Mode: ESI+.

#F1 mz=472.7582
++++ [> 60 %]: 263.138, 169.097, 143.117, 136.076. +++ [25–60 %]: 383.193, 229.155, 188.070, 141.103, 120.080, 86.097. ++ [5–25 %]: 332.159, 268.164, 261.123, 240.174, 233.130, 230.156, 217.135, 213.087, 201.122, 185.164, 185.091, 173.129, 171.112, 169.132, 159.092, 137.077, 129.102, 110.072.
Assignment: By mass alone: 173.129 C8H17N2O2+, 169.097 C8H13N2O2+, 159.092 C10H11N2+, 141.103 C7H13N2O+, 136.076 C8H10NO+, 120.080 C8H10N+, 86.097 C5H12N+. RT 264 s.

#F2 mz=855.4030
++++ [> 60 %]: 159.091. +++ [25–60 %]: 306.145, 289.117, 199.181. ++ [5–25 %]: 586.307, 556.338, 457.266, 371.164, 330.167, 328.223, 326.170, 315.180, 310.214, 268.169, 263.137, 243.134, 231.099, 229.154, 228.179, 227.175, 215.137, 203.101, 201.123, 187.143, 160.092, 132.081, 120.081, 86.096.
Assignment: Tentative composition C44H55N8O10+. Confidence 0.53. RT 265 s.
Assigned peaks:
  86.096 C5H12N+
  120.081 C8H10N+
  132.081 C9H10N+
  159.091 C10H11N2+
  199.181 C11H23N2O+
  201.123 C9H17N2O3+
  227.175 C12H23N2O2+
  231.099 C10H11N6O+
  263.137 C10H15N8O+
  289.117 C13H15N5O3+•
  306.145 C15H20N3O4+
  315.180 C16H27O6+
  328.223 C16H30N3O4+

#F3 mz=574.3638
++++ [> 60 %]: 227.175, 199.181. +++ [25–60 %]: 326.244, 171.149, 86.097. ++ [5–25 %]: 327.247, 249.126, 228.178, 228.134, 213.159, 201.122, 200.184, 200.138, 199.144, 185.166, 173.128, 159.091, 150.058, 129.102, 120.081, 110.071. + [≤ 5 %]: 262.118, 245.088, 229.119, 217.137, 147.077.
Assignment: Ion C27H52N5O6S+, likely [M+H]+ of C27H51N5O6S; structure open. Confidence 0.80. RT 267 s.
Candidates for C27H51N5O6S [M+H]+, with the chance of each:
  0.11 CCC(C)C(N)C(=O)NC(C(=O)NC(C(=O)NC(C(=O)NC(CCSC)C(=O)O)C(C)C)C(C)C)C(C)CC (in silico)
  0.07 CCC(C)C(NC(=O)C(N)CC(C)C)C(=O)NC(C(=O)NC(C(=O)NC(CCSC)C(=O)O)C(C)C)C(C)C (in silico)
  0.82 not listed
Assigned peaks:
  86.097 C5H12N+
  110.071 C5H8N3+
  120.081 C8H10N+
  129.102 C6H13N2O+
  147.077 C5H11N2O3+
  150.058 C5H12NO2S+
  171.149 C9H19N2O+
  173.128 C8H17N2O2+
  199.144 C10H19N2O2+
  199.181 C11H23N2O+
  217.137 C10H21N2OS+
  227.175 C12H23N2O2+
  228.134 C10H18N3O3+
  229.119 C10H17N2O4+
  245.088 C8H13N4O5+
  249.126 C10H21N2O3S+
  262.118 C13H16N3O3+
  326.244 C17H32N3O3+

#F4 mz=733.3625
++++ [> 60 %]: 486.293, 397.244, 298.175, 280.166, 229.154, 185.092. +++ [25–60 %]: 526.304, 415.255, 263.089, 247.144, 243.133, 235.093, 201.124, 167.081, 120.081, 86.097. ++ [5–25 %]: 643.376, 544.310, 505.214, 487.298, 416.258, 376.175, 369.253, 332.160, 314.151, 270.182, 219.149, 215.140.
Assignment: By mass alone: 120.081 C8H10N+, 86.097 C5H12N+. RT 270 s.

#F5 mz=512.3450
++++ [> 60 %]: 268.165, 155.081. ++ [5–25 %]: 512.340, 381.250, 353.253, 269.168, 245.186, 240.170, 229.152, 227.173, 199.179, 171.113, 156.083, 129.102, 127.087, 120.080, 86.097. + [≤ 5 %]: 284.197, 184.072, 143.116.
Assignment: Ion C25H46N5O6+, likely [M+H]+ of C25H45N5O6; structure open. Confidence 0.71. RT 271 s.
Assigned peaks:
  86.097 C5H12N+
  127.087 C6H11N2O+
  129.102 C6H13N2O+
  155.081 C7H11N2O2+
  171.113 C8H15N2O2+
  184.072 C7H10N3O3+
  240.170 C12H22N3O2+
  245.186 C12H25N2O3+
  268.165 C13H22N3O3+
  284.197 C14H26N3O3+
  353.253 C18H33N4O3+ (loss of C7H13NO3)
  381.250 C19H33N4O4+ (loss of C6H13NO2)
  512.340 precursor

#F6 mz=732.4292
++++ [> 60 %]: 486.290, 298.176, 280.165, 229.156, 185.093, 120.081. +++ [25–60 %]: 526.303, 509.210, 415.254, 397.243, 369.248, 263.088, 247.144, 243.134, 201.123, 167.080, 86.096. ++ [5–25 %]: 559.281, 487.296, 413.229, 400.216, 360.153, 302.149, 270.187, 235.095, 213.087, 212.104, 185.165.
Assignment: Tentative composition C36H58N7O9+. Confidence 0.69. RT 271 s.
Assigned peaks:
  86.096 C5H12N+
  120.081 C8H10N+
  167.080 C6H9N5O+•
  185.093 C8H13N2O3+
  185.165 C10H21N2O+
  201.123 C9H17N2O3+
  212.104 C9H14N3O3+
  213.087 C9H13N2O4+
  229.156 C11H21N2O3+
  235.095 C11H13N3O3+•
  243.134 C11H19N2O4+
  247.144 C14H19N2O2+
  263.088 C9H15N2O7+
  280.165 C14H22N3O3+
  298.176 C14H24N3O4+
  302.149 C16H20N3O3+
  369.248 C17H37O8+
  415.254 C19H35N4O6+
  486.290 C17H40N7O9+
  509.210 C22H31N5O9+•
  559.281 C33H39N2O6+ (loss of C3H19N5O3)

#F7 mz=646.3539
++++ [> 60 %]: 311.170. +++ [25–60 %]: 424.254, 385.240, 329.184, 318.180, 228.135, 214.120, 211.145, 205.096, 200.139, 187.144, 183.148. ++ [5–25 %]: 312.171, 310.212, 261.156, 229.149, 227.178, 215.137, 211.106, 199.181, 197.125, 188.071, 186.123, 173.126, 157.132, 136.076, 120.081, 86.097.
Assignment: By mass alone: 136.076 C8H10NO+, 120.081 C8H10N+. RT 273 s.

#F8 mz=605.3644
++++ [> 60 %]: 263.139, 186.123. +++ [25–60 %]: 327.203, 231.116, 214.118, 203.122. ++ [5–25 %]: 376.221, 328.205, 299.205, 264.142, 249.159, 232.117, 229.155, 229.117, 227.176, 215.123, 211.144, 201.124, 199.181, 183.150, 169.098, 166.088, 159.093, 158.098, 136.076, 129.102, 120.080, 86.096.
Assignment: By mass alone: 136.076 C8H10NO+, 129.102 C6H13N2O+, 86.096 C5H12N+. RT 278 s.

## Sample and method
Source: Kyphosus vaigiensis
MS platform: maXis
Preparation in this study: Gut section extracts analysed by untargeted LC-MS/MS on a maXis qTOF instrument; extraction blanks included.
Treatment: wild diet
Material: gut (foregut or midgut)
Setting: wild-caught
Data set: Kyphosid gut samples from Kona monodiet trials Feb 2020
Tags: fish, seaweed, digestion, metabolomics
